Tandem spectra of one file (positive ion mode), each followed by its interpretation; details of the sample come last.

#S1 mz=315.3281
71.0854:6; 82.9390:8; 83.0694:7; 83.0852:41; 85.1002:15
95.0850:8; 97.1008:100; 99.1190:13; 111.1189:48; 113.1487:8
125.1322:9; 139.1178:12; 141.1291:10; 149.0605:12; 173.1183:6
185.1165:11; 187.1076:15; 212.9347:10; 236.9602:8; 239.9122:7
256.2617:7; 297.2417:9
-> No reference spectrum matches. Formula: undetermined. By mass alone: 97.1008 C7H13+, 85.1002 C6H13+, 83.0852 C6H11+, 71.0854 C5H11+. It comes off at 527 s.

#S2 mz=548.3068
111.0469:5; 119.0856:100 "C9H11+"; 120.0890:10; 133.0639:17 "C9H9O+"; 134.0672:2
135.0793:3; 235.1454:3; 237.1580:3; 247.1293:2; 263.1275:31 "C15H19O4+"
264.1329:4; 307.1157:8 "C16H19O6+"; 397.1985:14 "C24H29O5+"; 398.1993:3; 409.3506:2
411.1783:4 "C24H27O6+"; 531.2695:54 "C33H39O6+ (loss of NH3)"; 532.2748:21; 533.2878:4
-> Ion formula probably C33H42NO6+. A better scan would help confirm this. (p = 0.79). It comes off at 576 s.

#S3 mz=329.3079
83.0866:42 "C6H11+"; 85.1029:20 "C6H13+"; 89.0638:4; 95.0842:14 "C7H11+"; 97.1005:81 "C7H13+"
97.1165:12; 98.1031:9; 99.0455:6 "C5H7O2+"; 109.0996:9 "C8H13+"; 111.1166:96 "C8H15+"
125.1313:37 "C9H17+"; 127.0350:5; 139.1480:4 "C10H19+"; 153.1628:6 "C11H21+"; 167.1780:6 "C12H23+"
175.1484:5 "C13H19+"; 183.1001:7; 201.1119:4; 270.2805:100; 271.2838:10
311.2993:5; 329.3058:12 "C20H41O3+ precursor"
-> Likely formula C20H40O3 ([M+H]+, ion C20H41O3+). Likely class: Fatty Acyls. (p = 0.94). It comes off at 591 s.

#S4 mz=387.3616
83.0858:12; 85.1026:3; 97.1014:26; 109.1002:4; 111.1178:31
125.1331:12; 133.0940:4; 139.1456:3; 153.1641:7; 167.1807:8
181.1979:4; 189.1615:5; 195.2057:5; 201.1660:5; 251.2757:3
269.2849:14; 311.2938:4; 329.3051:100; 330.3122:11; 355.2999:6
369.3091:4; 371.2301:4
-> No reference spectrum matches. Formula: undetermined. By mass alone: 167.1807 C12H23+, 153.1641 C11H21+, 125.1331 C9H17+, 111.1178 C8H15+, 97.1014 C7H13+, 83.0858 C6H11+. It comes off at 596 s.

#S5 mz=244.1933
81.0724:16; 93.0690:11 "C7H9+"; 95.0864:43 "C7H11+"; 97.1043:36; 107.0879:35
109.1049:19; 111.0792:10 "C7H11O+"; 111.1166:13 "C8H15+"; 121.0993:33; 125.0977:25 "C8H13O+"
151.1134:11 "C10H15O+ (loss of C3H11NO2)"; 163.1481:92 "C12H19+ (loss of CH7NO3)"; 164.1547:11; 173.1288:12; 180.1742:16 "C12H22N+ (loss of CH2O2 + H2O)"
181.1590:100 "C12H21O+ (loss of CH5NO2)"; 182.1599:22; 198.1857:16 "C12H24NO+ (loss of CH2O2)"; 199.1937:19; 226.1811:55 "C13H24NO2+ (loss of H2O)"
227.1672:25; 244.1917:54 "C13H26NO3+ precursor"
-> Ion formula probably C13H26NO3+. A better scan would help confirm this. (p = 0.86). It comes off at 617 s.

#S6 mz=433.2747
79.0561:6 "C6H7+"; 107.0487:3 "C7H7O+"; 119.0846:6; 131.0503:7 "C9H7O+"; 131.0877:4
135.0463:4; 135.0806:3 "C9H11O+"; 144.0532:3; 145.0643:15; 145.1017:13 "C11H13+"
153.0539:2; 155.0842:2; 158.0739:2; 173.0965:43 "C12H13O+"; 174.0987:10
191.1049:2; 231.1005:4; 354.3058:3; 414.3477:2; 415.2075:3
415.3315:2; 433.2704:100 "C27H38NaO3+ precursor"
-> Ion formula probably C27H38NaO3+. (p = 0.53). It comes off at 621 s.

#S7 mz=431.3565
79.0550:7 "C6H7+"; 105.0713:3; 109.1004:5 "C8H13+"; 119.0861:7 "C9H11+"; 131.0477:9 "C9H7O+"
133.1053:3; 144.0581:5; 145.0643:24 "C10H9O+"; 145.1017:21 "C11H13+"; 147.1181:7
158.0723:3; 173.0960:100 "C12H13O+"; 174.0991:14; 175.1115:4; 191.1051:8 "C12H15O2+"
203.1786:24 "C15H23+"; 204.1820:8; 231.1015:4; 397.3441:6; 415.2061:3
415.3556:7; 429.3717:4
-> Likely formula C28H46O3 ([M+H]+, ion C28H47O3+). (p = 0.78). It comes off at 639 s.

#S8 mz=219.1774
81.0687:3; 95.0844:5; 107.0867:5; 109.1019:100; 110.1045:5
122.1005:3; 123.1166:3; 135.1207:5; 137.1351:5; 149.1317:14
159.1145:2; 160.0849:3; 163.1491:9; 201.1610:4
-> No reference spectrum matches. Formula: undetermined. By mass alone: 163.1491 C12H19+, 109.1019 C8H13+, 107.0867 C8H11+. It comes off at 643 s.

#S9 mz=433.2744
107.0509:2 "C7H7O+"; 109.0999:2; 119.0862:6 "C9H11+"; 135.0800:3; 145.0667:5 "C10H9O+"
145.1016:5 "C11H13+"; 163.1472:2; 173.0975:17 "C12H13O+"; 174.1023:4; 175.1026:1
191.1076:2 "C12H15O2+"; 231.0971:6 "C12H16NaO3+"; 241.1539:3 "C15H22NaO+"; 281.1404:1; 287.2350:2
389.2863:1; 397.3490:5; 398.3483:1; 415.2107:2; 415.3630:6
416.3681:1; 433.2716:100 "C27H38NaO3+ precursor"
-> Ion formula probably C27H38NaO3+. Another ion of the same compound would help confirm this. (p = 0.80). It comes off at 650 s.

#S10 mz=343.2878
83.0860:55 "C6H11+"; 85.1022:21 "C6H13+"; 89.0598:7; 97.1020:100 "C7H13+"; 102.0928:5
111.1180:85 "C8H15+"; 125.1323:38 "C9H17+"; 133.0821:6; 139.1501:15 "C10H19+"; 153.1644:6 "C11H21+"
167.1755:6; 175.1490:8 "C13H19+"; 240.2317:50; 283.2595:6; 284.3006:4
285.2984:5; 301.2835:11; 325.2939:8; 326.0207:6; 327.2013:6
327.2864:4; 343.2853:29 "C20H39O4+ precursor"
-> Likely formula C20H38O4 ([M+H]+, ion C20H39O4+). A better scan would help confirm this. (p = 0.92). It comes off at 661 s.

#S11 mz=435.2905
109.1025:1 "C8H13+"; 119.0874:1 "C9H11+"; 165.1656:1 "C12H21+"; 203.1818:1 "C15H23+"; 213.0893:2
215.1057:3; 231.0998:8; 232.1091:1; 233.1496:1 "C13H22NaO2+"; 243.1737:1
244.1701:1; 249.1178:1; 403.3211:1; 419.2928:1; 433.2702:13
435.2881:100 "C27H40NaO3+ precursor"
-> Likely formula C27H40O3 ([M+Na]+, ion C27H40NaO3+). (p = 0.75). It comes off at 670 s.

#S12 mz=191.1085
81.0724:8; 91.0559:20 "C7H7+"; 105.0689:21 "C8H9+ (loss of C4H6O2)"; 107.0864:25 "C8H11+ (loss of C4H4O2)"; 108.0874:14
117.0716:56 "C9H9+ (loss of C3H6O2)"; 118.0795:22; 130.0457:10; 130.0765:21; 131.0491:47 "C9H7O+ (loss of C3H8O)"
135.0453:22 "C8H7O2+ (loss of C4H8)"; 143.0871:10 "C11H11+ (loss of CH4O2)"; 144.0958:8; 145.0674:56; 145.1012:90 "C11H13+ (loss of CH2O2)"
146.1055:14; 149.0959:12 "C10H13O+ (loss of C2H2O)"; 155.0869:19 "C12H11+ (loss of 2 H2O)"; 173.0974:100 "C12H13O+ (loss of H2O)"; 174.0989:22
175.0250:8; 191.1068:80 "C12H15O2+ precursor"
-> Likely formula C12H14O2 ([M+H]+, ion C12H15O2+). (p = 0.80). It comes off at 675 s.
Possible structures for C12H14O2 [M+H]+ (probability): CCC=Cc1oc(O)c2c1CCC=C2 0.12 | not listed 0.88

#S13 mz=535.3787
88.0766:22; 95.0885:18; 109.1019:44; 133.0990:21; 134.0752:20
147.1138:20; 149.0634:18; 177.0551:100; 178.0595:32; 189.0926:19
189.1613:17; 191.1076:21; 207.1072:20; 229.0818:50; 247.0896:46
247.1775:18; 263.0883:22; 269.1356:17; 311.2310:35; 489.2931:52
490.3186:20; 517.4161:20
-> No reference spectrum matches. Formula: undetermined. Neutral losses: C2H7N to 490.3186. By mass alone: 109.1019 C8H13+, 88.0766 C4H10NO+. It comes off at 692 s.

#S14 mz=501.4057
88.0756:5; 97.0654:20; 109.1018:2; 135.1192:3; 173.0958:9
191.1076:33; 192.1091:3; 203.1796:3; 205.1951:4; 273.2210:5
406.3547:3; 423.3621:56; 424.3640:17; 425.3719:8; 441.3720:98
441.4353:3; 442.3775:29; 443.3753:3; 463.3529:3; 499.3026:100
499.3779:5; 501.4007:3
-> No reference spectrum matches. Formula: undetermined. Neutral losses: C6H6 to 423.3621. By mass alone: 88.0756 C4H10NO+. It comes off at 695 s.

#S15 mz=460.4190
95.0864:44 "C7H11+"; 109.1023:46 "C8H13+"; 121.1009:43; 123.1168:47; 135.1163:65 "C10H15+"
149.1330:62; 163.1496:49 "C12H19+"; 177.1632:99 "C13H21+"; 189.1635:35 "C14H21+"; 191.1800:47 "C14H23+"
203.1795:64 "C15H23+"; 217.1955:35 "C16H25+"; 231.2108:31 "C17H27+"; 407.3648:96 "C30H47+ (loss of 2 H2O + NH3)"; 408.3728:37
423.3629:65; 424.3640:42; 425.3753:93 "C30H49O+ (loss of H2O + NH3)"; 441.3725:100; 442.3768:44
443.3847:34 "C30H51O2+ (loss of NH3)"; 458.3992:61
-> Likely formula C30H50O2 ([M+NH4]+, ion C30H54NO2+). Likely class: Prenol lipids. (p = 0.92). It comes off at 695 s.
Possible structures for C30H50O2 [M+NH4]+ (probability): diepoxysqualene, CC(=CCCC=C(C)CCC=C(C)CCC1OC1(C)C)CCC=C(C)CCC1OC1(C)C 0.10 | CC(=CCCC=C(C)CCC1OC1(C)C)CCC=C(C)CCC=C(C)CCC1OC1(C)C 0.04 | Lup-20(29)-ene-2alpha,3beta-diol, C=C(C)C1CCC2(C)CCC3(C)C(CCC4C5(C)CC(O)C(O)C(C)(C)C5CCC43C)C12 0.03 | not listed 0.83

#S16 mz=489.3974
97.0649:44 "C6H9O+"; 98.0689:5; 107.0492:6 "C7H7O+"; 119.0499:2; 133.0634:3
135.0808:5 "C9H11O+"; 145.0648:4; 145.1006:3; 163.1125:4 "C11H15O+"; 173.0961:15 "C12H13O+"
174.1002:2; 191.1068:100 "C12H15O2+"; 192.1093:16; 217.1211:3; 219.1733:2
410.3437:2; 427.3562:2; 439.3179:3; 449.3365:3; 473.2804:3
473.3255:3; 475.4030:6
-> Ion formula probably C31H53O4+. (p = 0.64). It comes off at 710 s.

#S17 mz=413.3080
81.0708:2; 95.0865:3; 109.1011:100 "C8H13+"; 110.1055:9; 119.0863:2
121.1032:4; 133.1018:3; 135.1180:4; 147.1147:4; 149.1335:6
159.1166:3; 161.1314:5 "C12H17+"; 163.1109:2; 177.1261:5 "C12H17O+"; 201.1643:5 "C15H21+"
203.1806:4 "C15H23+"; 204.1809:2; 219.1734:96 "C15H23O+"; 220.1777:14; 397.3501:2
411.3607:13; 413.3080:4 "C27H41O3+ precursor"
-> Ion formula probably C27H41O3+. (p = 0.85). It comes off at 712 s.
Possible structures for C27H40O3 [M+H]+ (probability): CCCCC=CC(C)=CC=CC(=O)OC1CCC2CC(=O)C(=C(C)C)CC2(C)C1C (in silico) 0.08 | CC=CCCC=CCCC=CC(=O)OC(=O)C=C(C)CCC=C(C)CCC=C(C)C 0.06 | not listed 0.86

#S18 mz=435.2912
109.1016:1 "C8H13+"; 215.0995:1; 229.0844:1; 241.1556:3 "C15H22NaO+"; 241.1928:1
242.1659:1; 243.1691:1 "C15H24NaO+"; 391.2928:1 "C26H40NaO+ (loss of CO2)"; 417.2135:1; 433.2744:4
435.2856:100 "C27H40NaO3+ precursor"
-> Ion formula probably C27H40NaO3+. Another ion of the same compound would help confirm this. (p = 0.82). It comes off at 716 s.

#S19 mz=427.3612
109.1013:7 "C8H13+"; 123.1171:4; 135.1175:4 "C10H15+"; 147.1171:4; 149.1339:5
163.1481:4 "C12H19+"; 175.1503:4; 189.1639:5 "C14H21+"; 191.1806:5 "C14H23+"; 201.1642:3 "C15H21+"
203.1801:6 "C15H23+"; 205.1931:6 "C15H25+"; 215.1814:4 "C16H23+"; 219.1760:5 "C15H23O+"; 271.2433:4 "C20H31+"
407.3674:5; 409.3453:18 "C29H45O+ (loss of H2O)"; 409.3810:13; 410.3515:6; 410.3861:5
425.3770:27; 427.3561:100 "C29H47O2+ precursor"
-> Composition C29H47O2+; not identified further. (p = 0.95). It comes off at 720 s.

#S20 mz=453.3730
95.0860:61 "C7H11+"; 109.1008:100 "C8H13+"; 121.1000:44; 123.1173:38; 135.1147:38
137.1315:58 "C10H17+"; 149.1332:54; 151.1451:24; 163.1457:24; 165.0919:34 "C10H13O2+"
177.0970:32; 179.1795:28 "C13H23+"; 203.1765:24; 275.2715:71 "C20H35+"; 335.2931:92 "C22H39O2+"
336.2981:24; 369.2773:77 "C25H37O2+ (loss of C6H12)"; 395.3180:42; 422.3147:26; 437.3417:30 "C30H45O2+ (loss of CH4)"
451.2737:79; 451.3504:39
-> Ion formula probably C31H49O2+. (p = 0.57). It comes off at 739 s.

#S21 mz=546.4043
139.0760:11 "C8H11O2+"; 147.0790:2; 167.0715:11 "C9H11O3+"; 185.0806:100 "C9H13O4+"; 186.0849:12
203.0905:2; 225.0753:4; 227.0914:3; 245.1017:34 "C11H17O6+"; 246.1042:4
281.1335:2; 297.2071:4; 357.2302:16 "C19H33O6+"; 358.2314:3; 469.3464:5
-> Likely formula C29H52O8 ([M+NH4]+, ion C29H56NO8+). (p = 0.71). It comes off at 741 s.

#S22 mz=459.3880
109.1004:11 "C8H13+"; 131.0490:11 "C9H7O+"; 141.0538:19 "C7H9O3+"; 145.0654:15 "C10H9O+"; 145.0993:11
157.0495:32; 159.0650:19; 173.0952:100 "C12H13O+"; 174.0986:12; 177.1250:9
181.0490:20; 191.1783:11 "C14H23+"; 203.1786:45 "C15H23+"; 204.1815:9; 255.1233:18
269.1758:19; 271.1899:23; 311.1838:12; 423.3593:15 "C30H47O+ (loss of 2 H2O)"; 425.3764:15
441.3706:21 "C30H49O2+ (loss of H2O)"; 443.3885:9
-> Likely formula C30H50O3 ([M+H]+, ion C30H51O3+). (p = 0.76). It comes off at 741 s.
Possible structures for C30H50O3 [M+H]+ (probability): soyasapogenol B, CC1(C)CC(O)C2(C)CCC3(C)C(=CCC4C5(C)CCC(O)C(C)(CO)C5CCC43C)C2C1 0.10 | not listed 0.90

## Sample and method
Sample origin: Euphorbia hyssopifolia
Acquired on: Maxis II q-TOF
Preparation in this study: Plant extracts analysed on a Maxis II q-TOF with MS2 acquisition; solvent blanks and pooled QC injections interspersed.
Material: stem
Dataset: Various plant parts
Tags: Euphorbia, LC-MS
MassIVE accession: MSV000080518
